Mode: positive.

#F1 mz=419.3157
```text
405.084		5
303.327		4
285.133		4
233.073		4
218.856		5
218.824		21
218.791		4
217.974		4
149.023		94 (C8H5O3+)
85.102		54 (C6H13+)
71.086		100 (C5H11+)
57.071		56 (C4H9+)
56.053		4
```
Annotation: Ion C26H43O4+, likely [M+H]+ of C26H42O4; structure open. Likely class: Benzene and substituted derivatives. Confidence 0.96. Elutes at 2.9 min.
Structure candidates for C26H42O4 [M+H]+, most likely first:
- Diisononyl phthalate, CC(C)CCCCCCOC(=O)c1ccccc1C(=O)OCCCCCCC(C)C, p=0.30
- Bis(3,5,5-trimethylhexyl) phthalate, CC(CCOC(=O)c1ccccc1C(=O)OCCC(C)CC(C)(C)C)CC(C)(C)C, p=0.05
- bis(2,4-dimethylheptyl) benzene-1,2-dicarboxylate, CCCC(C)CC(C)COC(=O)c1ccccc1C(=O)OCC(C)CC(C)CCC, p=0.03
- something else, p=0.62

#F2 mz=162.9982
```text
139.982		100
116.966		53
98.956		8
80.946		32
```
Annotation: Likely inorganic or metal-containing ion. Confidence 0.80. Elutes at 3.4 min.

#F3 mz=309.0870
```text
309.088		38 (precursor)
281.092		33 (C16H13N2O3+ loss of CO)
263.082		100 (C16H11N2O2+ loss of CH2O2)
252.865		3
235.086		4
206.084		7
139.970		4
```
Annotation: Likely Flazin, O=C(O)c1cc2c([nH]c3ccccc32)c(-c2ccc(CO)o2)n1 (C17H12N2O4, [M+H]+). Confidence 0.76. Elutes at 3.4 min.
Structure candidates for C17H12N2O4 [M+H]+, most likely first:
- Flazin, O=C(O)c1cc2c([nH]c3ccccc32)c(-c2ccc(CO)o2)n1, p=0.76
- something else, p=0.24

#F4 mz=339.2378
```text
224.848		5
224.825		6
145.123		4 (C8H17O2+)
133.086		18 (C6H13O3+)
117.091		3
101.096		10 (C6H13O+)
89.060		100 (C4H9O2+)
57.071		18 (C4H9+)
55.055		7 (C4H7+)
```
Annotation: Likely CCCCOCCOCCOCCOCCOCCOCCO (C16H34O7, [M+H]+). Likely class: Organooxygen compounds. Confidence 0.71. Elutes at 3.1 min.
Structure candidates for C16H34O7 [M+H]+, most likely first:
- CCCCOCCOCCOCCOCCOCCOCCO, p=0.71
- something else, p=0.29

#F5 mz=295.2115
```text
225.044		8
177.110		3
145.123		6 (C8H17O2+)
145.029		4
133.086		13 (C6H13O3+)
107.071		4
101.096		15 (C6H13O+)
91.058		5
89.060		100 (C4H9O2+)
73.065		6 (C4H9O+)
57.948		3
57.071		22 (C4H9+)
55.055		8 (C4H7+)
```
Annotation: Tentatively 2-[2-[2-[2-(2-butoxyethoxy)ethoxy]ethoxy]ethoxy]ethanol, CCCCOCCOCCOCCOCCOCCO (C14H30O6, [M+H]+). Likely class: Organooxygen compounds. Confidence 0.66. Elutes at 3.0 min.
Structure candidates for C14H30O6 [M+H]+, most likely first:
- 2-[2-[2-[2-(2-butoxyethoxy)ethoxy]ethoxy]ethoxy]ethanol, CCCCOCCOCCOCCOCCOCCO, p=0.66
- something else, p=0.34

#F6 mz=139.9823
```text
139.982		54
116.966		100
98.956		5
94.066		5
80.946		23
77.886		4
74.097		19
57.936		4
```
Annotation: Likely inorganic or metal-containing ion. Confidence 0.80. Elutes at 3.1 min.

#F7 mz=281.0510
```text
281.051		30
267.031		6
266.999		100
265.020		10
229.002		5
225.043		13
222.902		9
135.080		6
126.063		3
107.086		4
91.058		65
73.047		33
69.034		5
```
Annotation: Likely siloxane background ion. Confidence 0.95. Elutes at 3.3 min.

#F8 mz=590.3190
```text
476.547		6
263.139		59 (C12H17N5O2+•)
229.118		15 (C8H15N5O3+•)
201.123		30 (C9H17N2O3+)
98.903		7
86.097		7 (C5H12N+)
72.081		14 (C4H10N+)
70.066		100 (C4H8N+)
68.981		6
```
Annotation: Tentatively CC(C)CC(N)C(=O)NC(C(=O)NC(Cc1ccccc1)C(=O)N1CCCC1C(=O)NC(CC(=O)O)C(=O)O)C(C)C or a related isomer (C29H43N5O8, [M+H]+). Confidence 0.51. Elutes at 2.8 min.

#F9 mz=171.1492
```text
171.149		85 (precursor)
100.113		20 (C6H14N+ loss of C3H5NO)
89.071		100 (C3H9N2O+ loss of C6H10)
83.086		28 (C6H11+ loss of C3H8N2O)
72.045		86 (C3H6NO+ loss of C6H13N)
55.055		9 (C4H7+)
```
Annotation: Ion C9H19N2O+, likely [M+H]+ of C9H18N2O; structure open. Confidence 0.90. Elutes at 3.3 min.
Structure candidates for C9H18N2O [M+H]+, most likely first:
- 3-Cyclohexyl-1,1-dimethylurea, CN(C)C(=O)NC1CCCCC1, p=0.28
- something else, p=0.72

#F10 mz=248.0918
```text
248.092		100 (precursor)
225.043		13
206.081		93 (C11H12NO3+ loss of C2H2O)
197.784		4
190.148		5
160.075		6
150.092		10 (C9H12NO+ loss of C4H2O3)
148.005		4
147.841		4
108.082		5 (C7H10N+)
```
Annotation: Ion C13H14NO4+, likely [M+H]+ of C13H13NO4; structure open. This scan alone may not settle the call. Confidence 0.81. Elutes at 2.6 min.

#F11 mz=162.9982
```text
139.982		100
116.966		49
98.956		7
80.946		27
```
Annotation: Likely inorganic or metal-containing ion. Confidence 0.80. Elutes at 3.0 min.

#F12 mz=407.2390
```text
323.195		7
287.197		17 (C14H27N2O4+)
245.184		7
230.138		8
222.894		3
174.112		3
164.107		5 (C10H14NO+)
128.107		100 (C7H14NO+)
100.112		6 (C6H14N+)
86.097		42 (C5H12N+)
85.029		5 (C4H5O2+)
```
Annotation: Ion formula probably C18H35N2O8+. This ion alone may not settle the call. Confidence 0.55. Elutes at 2.5 min.

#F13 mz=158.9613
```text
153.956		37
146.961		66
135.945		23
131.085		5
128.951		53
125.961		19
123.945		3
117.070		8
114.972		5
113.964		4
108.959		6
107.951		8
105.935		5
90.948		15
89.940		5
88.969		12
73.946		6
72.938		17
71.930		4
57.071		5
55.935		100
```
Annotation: Likely inorganic or metal-containing ion. Confidence 0.80. Elutes at 3.2 min.

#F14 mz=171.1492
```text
171.149		84 (precursor)
100.112		16 (C6H14N+ loss of C3H5NO)
89.071		100 (C3H9N2O+ loss of C6H10)
83.086		24 (C6H11+ loss of C3H8N2O)
72.045		87 (C3H6NO+ loss of C6H13N)
55.055		12 (C4H7+)
```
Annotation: Ion C9H19N2O+, likely [M+H]+ of C9H18N2O; structure open. Confidence 0.90. Elutes at 2.6 min.
Structure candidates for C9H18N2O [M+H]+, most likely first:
- 3-Cyclohexyl-1,1-dimethylurea, CN(C)C(=O)NC1CCCCC1, p=0.28
- something else, p=0.72

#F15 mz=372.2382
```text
232.788		6
173.973		7
113.082		5
91.102		6
91.058		14
74.097		100 (C4H12N+)
```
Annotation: Ion formula probably C19H34NO6+. Confidence 0.72. Elutes at 2.5 min.

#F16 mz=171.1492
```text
171.149		85 (precursor)
100.112		18 (C6H14N+ loss of C3H5NO)
89.071		100 (C3H9N2O+ loss of C6H10)
83.086		25 (C6H11+ loss of C3H8N2O)
72.045		88 (C3H6NO+ loss of C6H13N)
55.055		10 (C4H7+)
```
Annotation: Ion C9H19N2O+, likely [M+H]+ of C9H18N2O; structure open. Confidence 0.89. Elutes at 3.0 min.
Structure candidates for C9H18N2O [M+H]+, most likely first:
- 3-Cyclohexyl-1,1-dimethylurea, CN(C)C(=O)NC1CCCCC1, p=0.28
- something else, p=0.72

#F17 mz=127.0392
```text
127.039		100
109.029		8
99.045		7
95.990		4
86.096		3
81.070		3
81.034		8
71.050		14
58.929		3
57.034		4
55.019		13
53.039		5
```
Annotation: Losses from the precursor: H2O to 109.029, CO to 99.045, CH2O2 to 81.034, C2H2O3 to 53.039. Low-mass fragments fit 109.029 C6H5O2+, 99.045 C5H7O2+, 81.034 C5H5O+, 71.050 C4H7O+, 57.034 C3H5O+. Elutes at 3.4 min.

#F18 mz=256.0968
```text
228.102		84 (C14H14NO2+ loss of CO)
210.091		42 (C14H12NO+ loss of CH2O2)
182.096		100 (C13H12N+ loss of C2H2O3)
180.081		7 (C13H10N+ loss of C2H4O3)
165.070		13 (C13H9+ loss of C2H5NO3)
115.054		3
```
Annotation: Ion C15H14NO3+, likely [M+H]+ of C15H13NO3; structure open. Confidence 0.80. Elutes at 3.3 min.
Structure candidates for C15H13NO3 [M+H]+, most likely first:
- O=Cc1ccc2n1C(Cc1ccccc1)C(=O)OC2, p=0.31
- something else, p=0.69

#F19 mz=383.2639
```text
175.860		6
167.208		4
147.824		5
133.086		21 (C6H13O3+)
126.087		5
101.096		19 (C6H13O+)
89.060		100 (C4H9O2+)
73.065		6 (C4H9O+)
57.070		12 (C4H9+)
55.055		16 (C4H7+)
```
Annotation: Tentatively CCCCOCCOCCOCCOCCOCCOCCOCCO (C18H38O8, [M+H]+). Likely class: Organooxygen compounds. Confidence 0.61. Elutes at 3.2 min.
Structure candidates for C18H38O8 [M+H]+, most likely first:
- CCCCOCCOCCOCCOCCOCCOCCOCCO, p=0.61
- something else, p=0.39

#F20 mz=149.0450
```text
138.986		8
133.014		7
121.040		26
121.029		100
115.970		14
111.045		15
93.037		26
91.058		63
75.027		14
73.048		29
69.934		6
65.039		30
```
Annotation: Low-mass fragments fit 121.040 C6H5N2O+, 111.045 C6H7O2+. Elutes at 2.8 min.

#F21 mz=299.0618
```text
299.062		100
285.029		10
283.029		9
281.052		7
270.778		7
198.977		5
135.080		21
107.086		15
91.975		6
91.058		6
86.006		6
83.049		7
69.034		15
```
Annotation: Ion formula probably C12H16N2O3PS+. This scan alone may not settle the call. Elutes at 2.6 min.

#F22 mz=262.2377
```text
262.237		100 (precursor)
244.226		6
216.103		5
200.201		94 (C12H26NO+ loss of C2H6O2)
176.896		3
120.081		5
102.092		14 (C5H12NO+)
88.076		24 (C4H10NO+)
88.022		4
70.065		13 (C4H8N+)
57.070		7 (C4H9+)
```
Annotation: Tentatively 2-[2-(2-hydroxyethoxy)ethyl-octylamino]ethanol, CCCCCCCCN(CCO)CCOCCO (C14H31NO3, [M+H]+). Likely class: Organonitrogen compounds. Confidence 0.70. Elutes at 2.5 min.
Structure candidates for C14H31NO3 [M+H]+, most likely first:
- 2-[2-(2-hydroxyethoxy)ethyl-octylamino]ethanol, CCCCCCCCN(CCO)CCOCCO, p=0.70
- something else, p=0.30

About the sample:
The study covers: Botrytis cinerea, Bacillus subtilis
MS platform: Q Exactive HF
Study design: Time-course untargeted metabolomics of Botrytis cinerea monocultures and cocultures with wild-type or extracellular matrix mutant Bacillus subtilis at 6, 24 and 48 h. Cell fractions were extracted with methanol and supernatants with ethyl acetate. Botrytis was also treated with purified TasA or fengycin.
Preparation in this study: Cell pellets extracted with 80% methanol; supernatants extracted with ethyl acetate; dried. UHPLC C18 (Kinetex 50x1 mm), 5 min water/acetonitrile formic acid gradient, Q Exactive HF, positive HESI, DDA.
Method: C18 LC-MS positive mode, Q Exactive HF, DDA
Dataset: Botrytis-Bacillus - Interaction
Accession: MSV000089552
